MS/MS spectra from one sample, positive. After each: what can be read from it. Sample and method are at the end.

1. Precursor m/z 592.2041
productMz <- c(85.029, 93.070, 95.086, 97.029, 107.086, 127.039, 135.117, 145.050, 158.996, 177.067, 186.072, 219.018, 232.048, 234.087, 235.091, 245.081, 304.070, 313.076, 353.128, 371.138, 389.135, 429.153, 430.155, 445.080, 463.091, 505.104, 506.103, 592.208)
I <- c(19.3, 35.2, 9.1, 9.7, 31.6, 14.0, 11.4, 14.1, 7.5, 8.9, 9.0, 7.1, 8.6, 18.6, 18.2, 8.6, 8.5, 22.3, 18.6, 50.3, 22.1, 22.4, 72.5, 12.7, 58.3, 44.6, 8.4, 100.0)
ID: Small ions: 135.117 C10H15+, 127.039 C6H7O3+, 107.086 C8H11+, 97.029 C5H5O2+, 95.086 C7H11+, 93.070 C7H9+, 85.029 C4H5O2+. tR 261 s.

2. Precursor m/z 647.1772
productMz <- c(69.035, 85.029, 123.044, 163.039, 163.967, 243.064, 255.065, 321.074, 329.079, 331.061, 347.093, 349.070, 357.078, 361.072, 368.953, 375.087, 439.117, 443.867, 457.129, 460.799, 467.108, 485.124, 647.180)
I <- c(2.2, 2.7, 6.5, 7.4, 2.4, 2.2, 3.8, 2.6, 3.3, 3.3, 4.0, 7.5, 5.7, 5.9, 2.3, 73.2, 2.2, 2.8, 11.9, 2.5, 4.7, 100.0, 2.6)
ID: C34H31O13+; most likely C34H30O13 as [M+H]+. No structure assigned. (p = 0.72). tR 241 s.
Assigned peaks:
  123.044 C7H7O2+
  163.039 C9H7O3+
  347.093 C21H15O5+
  349.070 C20H13O6+
  357.078 C22H13O5+
  361.072 C21H13O6+
  375.087 C22H15O6+
  457.129 C27H21O7+
  485.124 C28H21O8+
  647.180 C34H31O13+ precursor

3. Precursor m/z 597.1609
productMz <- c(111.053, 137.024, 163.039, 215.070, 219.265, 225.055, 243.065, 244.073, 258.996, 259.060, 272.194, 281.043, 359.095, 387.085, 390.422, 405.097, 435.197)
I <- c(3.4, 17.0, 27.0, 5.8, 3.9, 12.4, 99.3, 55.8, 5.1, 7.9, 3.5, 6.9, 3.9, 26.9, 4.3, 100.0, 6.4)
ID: Best ion formula, uncertain: C30H29O13+. (p = 0.70). tR 298 s.
Assigned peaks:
  137.024 C7H5O3+
  163.039 C9H7O3+
  215.070 C13H11O3+
  225.055 C14H9O3+
  243.065 C14H11O4+
  244.073 C14H12O4+•
  259.060 C14H11O5+
  387.085 C23H15O6+
  405.097 C23H17O7+

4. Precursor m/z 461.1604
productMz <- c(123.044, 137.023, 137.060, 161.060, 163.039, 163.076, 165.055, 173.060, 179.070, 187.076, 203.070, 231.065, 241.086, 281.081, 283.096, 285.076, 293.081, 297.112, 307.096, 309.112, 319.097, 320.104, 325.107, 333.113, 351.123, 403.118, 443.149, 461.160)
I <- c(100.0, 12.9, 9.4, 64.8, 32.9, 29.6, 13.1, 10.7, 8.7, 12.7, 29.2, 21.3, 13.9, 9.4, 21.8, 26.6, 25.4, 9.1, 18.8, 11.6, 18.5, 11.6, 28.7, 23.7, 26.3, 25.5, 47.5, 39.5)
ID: C27H25O7+; most likely C27H24O7 as [M+H]+. No structure assigned. (p = 0.82). tR 329 s.
Assigned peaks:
  123.044 C7H7O2+
  137.023 C7H5O3+
  137.060 C8H9O2+
  161.060 C10H9O2+
  163.039 C9H7O3+
  163.076 C10H11O2+
  165.055 C9H9O3+
  173.060 C11H9O2+
  179.070 C10H11O3+
  187.076 C12H11O2+
  203.070 C12H11O3+
  231.065 C13H11O4+
  241.086 C15H13O3+
  281.081 C17H13O4+
  283.096 C17H15O4+
  285.076 C16H13O5+
  293.081 C18H13O4+
  297.112 C18H17O4+
  307.096 C19H15O4+
  309.112 C19H17O4+
  319.097 C20H15O4+
  320.104 C20H16O4+•
  325.107 C19H17O5+
  333.113 C21H17O4+
  351.123 C21H19O5+
  403.118 C24H19O6+
  443.149 C27H23O6+
  461.160 C27H25O7+ precursor

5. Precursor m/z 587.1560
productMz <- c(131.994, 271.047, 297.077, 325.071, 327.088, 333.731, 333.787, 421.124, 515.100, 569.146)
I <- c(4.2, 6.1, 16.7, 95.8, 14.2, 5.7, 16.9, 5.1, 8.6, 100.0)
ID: Mass differences fit H2O to 569.146. Candidate ion formulas, none certain: C20H31N2O18+ (score 0.55, explains 81%). If right, neutral C20H30N2O18, [M+H]+. Under C20H31N2O18+: fragment formulas: 569.146 C20H29N2O17+, 515.100 C16H23N2O17+, 421.124 C19H21N2O9+, 327.088 C18H15O6+, 325.071 C6H17N2O13+, 297.077 C17H13O5+. tR 438 s.

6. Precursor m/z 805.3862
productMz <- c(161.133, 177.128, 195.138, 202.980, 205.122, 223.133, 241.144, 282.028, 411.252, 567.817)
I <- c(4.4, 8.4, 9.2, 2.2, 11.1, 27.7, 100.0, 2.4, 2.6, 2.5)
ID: Best ion formula, uncertain: C38H61O18+. (p = 0.84). tR 239 s.
Assigned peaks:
  161.133 C12H17+
  177.128 C12H17O+
  195.138 C12H19O2+
  205.122 C13H17O2+
  223.133 C13H19O3+
  241.144 C13H21O4+

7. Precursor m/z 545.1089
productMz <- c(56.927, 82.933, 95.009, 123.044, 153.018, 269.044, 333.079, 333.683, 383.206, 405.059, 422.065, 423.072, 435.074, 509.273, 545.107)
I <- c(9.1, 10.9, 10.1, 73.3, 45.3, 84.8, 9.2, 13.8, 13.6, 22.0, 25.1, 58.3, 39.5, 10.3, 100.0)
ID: Candidate ion formulas, none certain: C29H21O11+ (score 0.54, explains 68%). If right, neutral C29H20O11, [M+H]+. Under C29H21O11+: main product ions: 435.074 C23H15O9+, 423.072 C22H15O9+, 405.059 C22H13O8+, 269.044 C15H9O5+, 153.018 C7H5O4+, 123.044 C7H7O2+. tR 240 s.

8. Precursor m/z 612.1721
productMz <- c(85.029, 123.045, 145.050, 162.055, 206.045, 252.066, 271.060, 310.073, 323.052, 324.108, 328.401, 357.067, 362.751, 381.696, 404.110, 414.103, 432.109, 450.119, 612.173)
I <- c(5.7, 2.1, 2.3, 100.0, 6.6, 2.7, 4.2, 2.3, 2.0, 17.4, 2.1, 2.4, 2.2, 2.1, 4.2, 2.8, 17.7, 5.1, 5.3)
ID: Mass differences fit C6H12O6 to 432.109. Candidate ion formulas, none certain: C30H30NO13+ (score 0.53, explains 85%). Under C30H30NO13+: fragments: 450.119 C24H20NO8+, 432.109 C24H18NO7+, 324.108 C15H18NO7+, 271.060 C15H11O5+, 206.045 C10H8NO4+, 162.055 C9H8NO2+, 85.029 C4H5O2+. tR 191 s.

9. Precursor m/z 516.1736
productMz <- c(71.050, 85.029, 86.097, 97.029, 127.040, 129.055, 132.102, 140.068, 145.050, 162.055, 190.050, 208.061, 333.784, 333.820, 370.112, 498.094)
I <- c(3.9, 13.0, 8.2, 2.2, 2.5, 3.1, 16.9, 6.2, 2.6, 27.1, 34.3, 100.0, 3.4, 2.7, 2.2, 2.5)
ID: Small ions: 132.102 C6H14NO2+, 86.097 C5H12N+, 85.029 C4H5O2+. Candidate ion formulas, none certain: C22H30NO13+ (score 0.19, explains 77%). tR 115 s.

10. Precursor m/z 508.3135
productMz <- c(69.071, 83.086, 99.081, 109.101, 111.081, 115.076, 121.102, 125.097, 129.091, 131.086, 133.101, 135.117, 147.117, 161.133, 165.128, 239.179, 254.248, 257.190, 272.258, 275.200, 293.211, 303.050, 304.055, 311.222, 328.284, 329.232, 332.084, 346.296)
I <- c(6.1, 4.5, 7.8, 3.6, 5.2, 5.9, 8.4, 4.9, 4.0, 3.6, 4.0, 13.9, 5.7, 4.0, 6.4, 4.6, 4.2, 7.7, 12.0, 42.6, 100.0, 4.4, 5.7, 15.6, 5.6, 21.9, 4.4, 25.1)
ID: Best ion formula, uncertain: C24H46NO10+. (p = 0.58). tR 300 s.
Assigned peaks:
  69.071 C5H9+
  83.086 C6H11+
  99.081 C6H11O+
  111.081 C7H11O+
  115.076 C6H11O2+
  121.102 C9H13+
  125.097 C8H13O+
  129.091 C7H13O2+
  135.117 C10H15+
  147.117 C11H15+
  161.133 C12H17+
  165.128 C11H17O+
  239.179 C18H23+
  254.248 C16H32NO+
  257.190 C18H25O+
  272.258 C16H34NO2+
  275.200 C18H27O2+
  311.222 C18H31O4+
  328.284 C19H38NO3+
  329.232 C18H33O5+
  346.296 C19H40NO4+

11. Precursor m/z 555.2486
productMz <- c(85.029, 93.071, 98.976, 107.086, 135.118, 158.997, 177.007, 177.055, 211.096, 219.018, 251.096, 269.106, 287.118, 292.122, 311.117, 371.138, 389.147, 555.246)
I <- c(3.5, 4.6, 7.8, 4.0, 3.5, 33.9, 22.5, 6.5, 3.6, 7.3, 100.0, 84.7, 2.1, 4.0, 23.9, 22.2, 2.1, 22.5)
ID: Candidate ion formulas, none certain: C24H45O10P2+ (score 0.15, explains 94%). tR 255 s.

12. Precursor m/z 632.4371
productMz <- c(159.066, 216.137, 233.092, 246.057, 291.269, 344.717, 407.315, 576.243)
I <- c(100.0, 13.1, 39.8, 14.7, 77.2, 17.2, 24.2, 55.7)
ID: Best ion formula, uncertain: C33H62NO10+. (p = 0.68). tR 500 s.
Assigned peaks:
  159.066 C7H11O4+
  291.269 C20H35O+
  407.315 C25H43O4+

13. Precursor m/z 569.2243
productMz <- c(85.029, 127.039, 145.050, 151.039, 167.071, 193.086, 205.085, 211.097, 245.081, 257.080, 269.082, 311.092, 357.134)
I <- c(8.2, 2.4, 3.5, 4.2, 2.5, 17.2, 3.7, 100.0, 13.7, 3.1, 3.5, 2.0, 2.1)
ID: Best ion formula, uncertain: C27H37O13+. Another ion of the same compound would help confirm this. (p = 0.68). tR 262 s.
Assigned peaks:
  85.029 C4H5O2+
  151.039 C8H7O3+
  193.086 C11H13O3+
  211.097 C11H15O4+
  245.081 C14H13O4+

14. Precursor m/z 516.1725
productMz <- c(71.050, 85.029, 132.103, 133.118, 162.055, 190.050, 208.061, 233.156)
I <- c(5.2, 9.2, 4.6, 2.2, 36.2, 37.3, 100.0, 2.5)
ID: Candidate ion formulas, none certain: C22H30NO13+ (score 0.66, explains 87%). If right, neutral C22H26O13, [M+NH4]+. Under C22H30NO13+: fragments: 208.061 C10H10NO4+, 190.050 C10H8NO3+, 162.055 C9H8NO2+, 85.029 C4H5O2+, 71.050 C4H7O+. tR 137 s.

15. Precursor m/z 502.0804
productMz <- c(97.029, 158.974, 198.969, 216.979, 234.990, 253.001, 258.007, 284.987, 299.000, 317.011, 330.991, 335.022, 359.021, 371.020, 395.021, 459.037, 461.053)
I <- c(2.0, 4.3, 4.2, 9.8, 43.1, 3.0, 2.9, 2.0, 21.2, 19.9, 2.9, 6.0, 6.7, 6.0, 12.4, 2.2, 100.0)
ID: Mass differences fit C8H13NO5 to 299.000. Candidate ion formulas, none certain: C23H20NO10S+ (score 0.15, explains 98%). tR 262 s.

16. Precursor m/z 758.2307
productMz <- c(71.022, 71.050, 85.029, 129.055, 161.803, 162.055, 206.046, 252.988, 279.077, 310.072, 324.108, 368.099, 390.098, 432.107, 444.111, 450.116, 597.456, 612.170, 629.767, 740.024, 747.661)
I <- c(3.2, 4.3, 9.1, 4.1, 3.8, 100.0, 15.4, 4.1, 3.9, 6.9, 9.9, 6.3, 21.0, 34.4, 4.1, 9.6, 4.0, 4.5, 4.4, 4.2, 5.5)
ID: Small ions: 85.029 C4H5O2+. Candidate ion formulas, none certain: C36H40NO17+ (score 0.41, explains 73%). tR 116 s.

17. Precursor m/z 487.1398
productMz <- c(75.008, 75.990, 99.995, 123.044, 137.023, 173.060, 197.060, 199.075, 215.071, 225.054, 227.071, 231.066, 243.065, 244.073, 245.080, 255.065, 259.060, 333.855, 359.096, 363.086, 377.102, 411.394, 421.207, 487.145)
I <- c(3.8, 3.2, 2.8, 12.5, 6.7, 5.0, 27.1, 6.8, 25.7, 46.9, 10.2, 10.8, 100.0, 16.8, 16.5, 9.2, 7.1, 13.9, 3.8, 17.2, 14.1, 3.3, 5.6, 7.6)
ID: [M+H]+ of C28H22O8; a weak lead is cassigarol E, Oc1cc(O)cc(C=Cc2ccc3c(c2)OC(c2ccc(O)c(O)c2)C(c2cc(O)cc(O)c2)O3)c1 or something close to it. (p = 0.51). tR 362 s.
Structure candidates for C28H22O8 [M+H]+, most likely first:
  cassigarol E, Oc1cc(O)cc(C=Cc2ccc3c(c2)OC(c2ccc(O)c(O)c2)C(c2cc(O)cc(O)c2)O3)c1: 0.20
  Maackin, Oc1cc(O)cc(C=Cc2ccc3c(c2)OC(c2cc(O)cc(O)c2)C(c2ccc(O)c(O)c2)O3)c1: 0.10
  other: 0.70
Assigned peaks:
  123.044 C7H7O2+
  137.023 C7H5O3+
  173.060 C11H9O2+
  197.060 C13H9O2+
  199.075 C13H11O2+
  215.071 C13H11O3+
  225.054 C14H9O3+
  227.071 C14H11O3+
  231.066 C13H11O4+
  243.065 C14H11O4+
  244.073 C14H12O4+•
  245.080 C14H13O4+
  255.065 C15H11O4+
  259.060 C14H11O5+
  363.086 C21H15O6+
  377.102 C22H17O6+
  487.145 C28H23O8+ precursor

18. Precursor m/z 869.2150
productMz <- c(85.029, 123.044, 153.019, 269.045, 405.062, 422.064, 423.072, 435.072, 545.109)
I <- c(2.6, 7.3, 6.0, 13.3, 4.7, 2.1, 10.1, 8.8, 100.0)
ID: Mass differences fit C12H20O10 to 545.109. Small ions: 123.044 C7H7O2+. tR 241 s.

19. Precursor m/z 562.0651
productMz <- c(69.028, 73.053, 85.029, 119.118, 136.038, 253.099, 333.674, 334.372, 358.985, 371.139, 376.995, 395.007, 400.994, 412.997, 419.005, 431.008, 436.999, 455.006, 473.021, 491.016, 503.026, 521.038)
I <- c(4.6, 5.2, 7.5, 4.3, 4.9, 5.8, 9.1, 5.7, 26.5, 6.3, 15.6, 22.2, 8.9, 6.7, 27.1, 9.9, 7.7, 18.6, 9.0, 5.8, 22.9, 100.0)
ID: Mass differences fit C8H13NO5 to 358.985. Small ions: 85.029 C4H5O2+. tR 262 s.

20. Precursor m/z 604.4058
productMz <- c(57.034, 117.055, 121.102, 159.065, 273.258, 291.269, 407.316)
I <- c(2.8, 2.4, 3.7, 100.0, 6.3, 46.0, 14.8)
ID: [M+NH4]+ of C31H54O10; a weak lead is 2,3-diacetyloxypropyl 3,8-diacetyloxyicosanoate, CCCCCCCCCCCCC(CCCCC(CC(=O)OCC(COC(C)=O)OC(C)=O)OC(C)=O)OC(C)=O or something close to it. (p = 0.50). tR 502 s.
Structure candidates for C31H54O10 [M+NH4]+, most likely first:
  2,3-diacetyloxypropyl 3,8-diacetyloxyicosanoate, CCCCCCCCCCCCC(CCCCC(CC(=O)OCC(COC(C)=O)OC(C)=O)OC(C)=O)OC(C)=O: 0.10
  CCCCCCCCCCCCC(CCCCC(CC(=O)OC(COC(C)=O)COC(C)=O)OC(C)=O)OC(C)=O (in silico): 0.03
  other: 0.87
Assigned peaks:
  159.065 C7H11O4+
  273.258 C20H33+
  291.269 C20H35O+
  407.316 C25H43O4+

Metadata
Organism or sample type: Hypericum kalmianum
Mass spectrometer: Orbitrap Fusion
Study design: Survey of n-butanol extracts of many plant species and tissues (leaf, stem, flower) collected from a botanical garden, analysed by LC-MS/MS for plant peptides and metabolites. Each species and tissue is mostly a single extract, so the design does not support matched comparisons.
Sample: material: flower; setting: botanical garden, adult live plants
Study: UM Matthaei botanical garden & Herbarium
